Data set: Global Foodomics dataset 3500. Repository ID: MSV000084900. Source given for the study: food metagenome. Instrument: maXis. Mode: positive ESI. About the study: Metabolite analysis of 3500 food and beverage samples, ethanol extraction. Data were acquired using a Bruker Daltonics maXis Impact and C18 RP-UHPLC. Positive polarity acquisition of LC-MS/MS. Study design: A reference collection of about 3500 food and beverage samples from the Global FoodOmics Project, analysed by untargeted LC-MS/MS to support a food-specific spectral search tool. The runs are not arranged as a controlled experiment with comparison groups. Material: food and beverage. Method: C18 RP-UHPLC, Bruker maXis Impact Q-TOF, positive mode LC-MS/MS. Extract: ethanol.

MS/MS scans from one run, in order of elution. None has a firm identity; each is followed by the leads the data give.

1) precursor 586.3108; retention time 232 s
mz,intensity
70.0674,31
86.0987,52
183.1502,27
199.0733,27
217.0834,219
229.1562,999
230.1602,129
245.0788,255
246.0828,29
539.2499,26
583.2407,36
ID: Tentative composition C26H44N5O10+. Confidence 0.51.
Peak formulas, by exact mass: 217.0834 = C8H13N2O5+; 229.1562 = C11H21N2O3+; 245.0788 = C9H13N2O6+

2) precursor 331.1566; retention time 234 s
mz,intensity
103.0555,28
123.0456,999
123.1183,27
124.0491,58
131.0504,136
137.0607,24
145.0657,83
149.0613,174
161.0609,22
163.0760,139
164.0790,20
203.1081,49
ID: C19H23O5+; most likely C19H22O5 as [M+H]+. No structure assigned. Confidence 0.82.
Peak formulas, by exact mass: 123.0456 = C7H7O2+; 131.0504 = C9H7O+; 145.0657 = C10H9O+; 149.0613 = C9H9O2+; 163.0760 = C10H11O2+; 203.1081 = C13H15O2+

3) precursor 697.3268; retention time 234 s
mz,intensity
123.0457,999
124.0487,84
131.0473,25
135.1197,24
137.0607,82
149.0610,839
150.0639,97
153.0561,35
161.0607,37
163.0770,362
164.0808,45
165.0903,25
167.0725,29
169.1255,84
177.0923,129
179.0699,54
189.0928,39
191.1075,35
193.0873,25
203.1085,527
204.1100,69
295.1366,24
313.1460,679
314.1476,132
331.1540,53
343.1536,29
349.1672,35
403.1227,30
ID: Tentative composition C31H53O17+. A better scan would help confirm this. Confidence 0.74.
Peak formulas, by exact mass: 123.0457 = C7H7O2+; 149.0610 = C9H9O2+; 163.0770 = C10H11O2+; 177.0923 = C11H13O2+; 203.1085 = C13H15O2+; 313.1460 = C19H21O4+
